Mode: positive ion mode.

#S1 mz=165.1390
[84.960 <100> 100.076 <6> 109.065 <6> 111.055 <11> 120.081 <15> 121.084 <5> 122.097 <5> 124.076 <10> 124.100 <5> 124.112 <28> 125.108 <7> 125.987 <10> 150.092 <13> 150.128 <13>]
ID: Best ion formula, uncertain: C10H17N2+. A better scan would help confirm this. Much of the strong signal is not assigned to this ion. Retention time: 2.3 min.

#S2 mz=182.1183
[70.066 <58>[C4H8N+ (loss of C6H8O2)] 86.097 <17>[C5H12N+ (loss of C5H4O2)] 95.086 <24>[C7H11+ (loss of C3H5NO2)] 113.964 <100> 121.101 <19>[C9H13+ (loss of CH3NO2)] 123.081 <86>[C8H11O+ (loss of C2H5NO)] 124.077 <25>[C7H10NO+ (loss of C3H6O)] 131.974 <16> 136.076 <17>[C8H10NO+ (loss of C2H6O)] 137.097 <24>[C9H13O+ (loss of CH3NO)] 141.959 <30> 164.107 <55>[C10H14NO+ (loss of H2O)] 165.091 <16>[C10H13O2+ (loss of NH3)] 182.118 <90>[C10H16NO2+ precursor]]
ID: Likely formula C10H15NO2 ([M+H]+, ion C10H16NO2+). Estimated probability 0.85. Retention time: 2.4 min.

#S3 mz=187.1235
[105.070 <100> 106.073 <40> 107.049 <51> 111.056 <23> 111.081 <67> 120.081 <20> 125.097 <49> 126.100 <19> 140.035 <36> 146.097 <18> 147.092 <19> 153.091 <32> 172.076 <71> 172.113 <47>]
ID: Best ion formula, uncertain: C12H15N2+. This spectrum alone may not be enough to confirm it. Much of the strong signal is not assigned to this ion. Retention time: 2.3 min.

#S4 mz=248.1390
[70.066 <32>[C4H8N+ (loss of C9H10N2O2)] 101.071 <15>[C4H9N2O+ (loss of C9H9NO)] 109.076 <10>[C6H9N2+ (loss of C7H9NO2)] 120.081 <100>[C8H10N+ (loss of C5H8N2O2)] 129.066 <10>[C5H9N2O2+ (loss of C8H9N)] 175.087 <21>[C10H11N2O+ (loss of C3H7NO)] 177.103 <44>[C10H13N2O+ (loss of C3H5NO)] 203.083 <10>[C11H11N2O2+ (loss of C2H7N)] 203.118 <11>[C12H15N2O+ (loss of CH3NO)] 217.135 <12> 230.131 <20> 231.114 <11>[C13H15N2O2+ (loss of NH3)] 231.150 <18> 248.141 <58>[C13H18N3O2+ precursor]]
ID: Best ion formula, uncertain: C13H18N3O2+. This ion alone may not settle the call. Estimated probability 0.56. Retention time: 2.3 min.

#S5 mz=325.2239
[70.066 <100>[C4H8N+] 72.081 <15>[C4H10N+] 86.097 <7>[C5H12N+] 115.087 <5>[C5H11N2O+] 127.087 <13>[C6H11N2O+ (loss of C10H18N2O2)] 129.102 <5>[C6H13N2O+ (loss of C10H16N2O2)] 155.082 <19>[C7H11N2O2+ (loss of C9H18N2O)] 157.097 <5>[C7H13N2O2+ (loss of C9H16N2O)] 169.134 <76>[C9H17N2O+ (loss of C7H12N2O2)] 170.137 <4> 183.150 <4> 187.108 <6>[C8H15N2O3+ (loss of C8H14N2)] 213.124 <4> 226.156 <15>[C11H20N3O2+ (loss of C5H9NO)]]
ID: Likely formula C16H28N4O3 ([M+H]+, ion C16H29N4O3+). Estimated probability 0.86. Retention time: 2.3 min.

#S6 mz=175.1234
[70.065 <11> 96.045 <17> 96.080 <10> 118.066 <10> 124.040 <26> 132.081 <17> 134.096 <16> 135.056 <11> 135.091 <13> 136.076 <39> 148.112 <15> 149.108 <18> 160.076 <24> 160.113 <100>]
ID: Best ion formula, uncertain: C11H15N2+. Retention time: 2.3 min.

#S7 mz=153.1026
[69.070 <12>[C5H9+ (loss of C3H4N2O)] 72.081 <3>[C4H10N+ (loss of C4H3NO)] 82.029 <4>[C4H4NO+ (loss of C4H9N)] 93.070 <4>[C7H9+ (loss of CH4N2O)] 94.065 <4>[C6H8N+ (loss of C2H5NO)] 95.049 <2>[C6H7O+ (loss of C2H6N2)] 96.045 <10>[C5H6NO+ (loss of C3H7N)] 96.081 <3>[C6H10N+ (loss of C2H3NO)] 108.081 <4>[C7H10N+ (loss of CH3NO)] 110.097 <3>[C7H12N+ (loss of HNCO)] 111.081 <7>[C7H11O+ (loss of CH2N2)] 124.063 <3>[C6H8N2O+•] 135.081 <2> 153.102 <100>[C8H13N2O+ precursor]]
ID: Best ion formula, uncertain: C8H13N2O+. Estimated probability 0.86. Retention time: 2.4 min.

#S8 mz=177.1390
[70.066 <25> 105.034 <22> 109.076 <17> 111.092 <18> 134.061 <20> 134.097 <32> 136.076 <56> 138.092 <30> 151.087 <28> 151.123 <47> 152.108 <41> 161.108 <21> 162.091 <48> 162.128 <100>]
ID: Best ion formula, uncertain: C11H17N2+. Retention time: 2.3 min.

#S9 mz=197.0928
[58.066 <17>[C3H8N+ (loss of C6H5NO3)] 70.066 <7>[C4H8N+ (loss of C5H5NO3)] 86.097 <6> 94.029 <100>[C5H4NO+ (loss of C4H9NO2)] 104.071 <8>[C4H10NO2+ (loss of C5H3NO)] 108.045 <35>[C6H6NO+ (loss of C3H7NO2)] 137.071 <9>[C7H9N2O+ (loss of C2H4O2)] 138.092 <6>[C8H12NO+ (loss of CHNO2)] 151.086 <6>[C8H11N2O+ (loss of CH2O2)] 152.071 <4> 152.107 <17> 178.086 <6> 179.119 <4> 180.102 <17>]
ID: Likely formula C9H12N2O3 ([M+H]+, ion C9H13N2O3+). Likely class: Carboxylic acids and derivatives. Estimated probability 0.78. Retention time: 2.3 min.

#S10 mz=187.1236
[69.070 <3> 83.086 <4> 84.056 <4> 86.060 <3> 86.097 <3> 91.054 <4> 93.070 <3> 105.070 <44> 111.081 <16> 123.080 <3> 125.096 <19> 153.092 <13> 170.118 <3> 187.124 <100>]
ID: Best ion formula, uncertain: C12H15N2+. Retention time: 2.3 min.

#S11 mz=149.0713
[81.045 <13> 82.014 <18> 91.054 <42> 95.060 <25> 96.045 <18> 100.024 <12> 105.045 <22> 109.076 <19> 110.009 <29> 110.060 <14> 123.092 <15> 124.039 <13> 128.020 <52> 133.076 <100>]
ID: Best ion formula, uncertain: C8H9N2O+. Retention time: 2.4 min.

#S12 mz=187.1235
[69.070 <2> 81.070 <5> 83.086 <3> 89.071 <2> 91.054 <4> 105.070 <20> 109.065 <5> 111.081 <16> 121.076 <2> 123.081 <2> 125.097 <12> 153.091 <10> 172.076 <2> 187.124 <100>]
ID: Best ion formula, uncertain: C12H15N2+. Retention time: 2.3 min.

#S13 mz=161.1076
[84.081 <2>[C5H10N+ (loss of C5H3N)] 89.061 <1> 105.071 <1>[C8H9+ (loss of C2H4N2)] 118.066 <1>[C8H8N+ (loss of C2H5N)] 128.071 <2> 133.077 <1>[C8H9N2+ (loss of C2H4)] 143.061 <1> 146.085 <1>[C9H10N2+•] 161.108 <100>[C10H13N2+ precursor]]
ID: Likely formula C10H12N2 ([M+H]+, ion C10H13N2+). Estimated probability 0.72. Retention time: 2.4 min.

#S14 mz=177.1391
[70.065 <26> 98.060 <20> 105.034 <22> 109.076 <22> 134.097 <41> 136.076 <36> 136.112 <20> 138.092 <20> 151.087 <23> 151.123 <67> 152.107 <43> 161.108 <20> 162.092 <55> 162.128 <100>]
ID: Best ion formula, uncertain: C11H17N2+. Retention time: 2.3 min.

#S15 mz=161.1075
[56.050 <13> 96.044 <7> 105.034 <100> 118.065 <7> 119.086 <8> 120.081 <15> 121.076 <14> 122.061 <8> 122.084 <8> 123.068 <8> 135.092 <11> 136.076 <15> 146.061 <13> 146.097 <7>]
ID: Best ion formula, uncertain: C10H13N2+. A better scan would help confirm this. Much of the strong signal is not assigned to this ion. Retention time: 2.4 min.

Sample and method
Sample origin: Homo sapiens
Instrument: Q Exactive
Preparation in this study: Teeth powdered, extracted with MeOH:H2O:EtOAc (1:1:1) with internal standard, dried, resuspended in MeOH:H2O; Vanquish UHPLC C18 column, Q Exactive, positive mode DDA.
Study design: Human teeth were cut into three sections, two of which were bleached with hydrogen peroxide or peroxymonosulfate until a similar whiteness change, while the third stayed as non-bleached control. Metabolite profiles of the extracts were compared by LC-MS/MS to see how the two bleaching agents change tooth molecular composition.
Treatment: hydrogen peroxide bleaching
Material: tooth crown (enamel and dentin)
Method: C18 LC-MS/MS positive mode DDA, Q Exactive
Dataset: phase 3 300 human teeth samples
Tags: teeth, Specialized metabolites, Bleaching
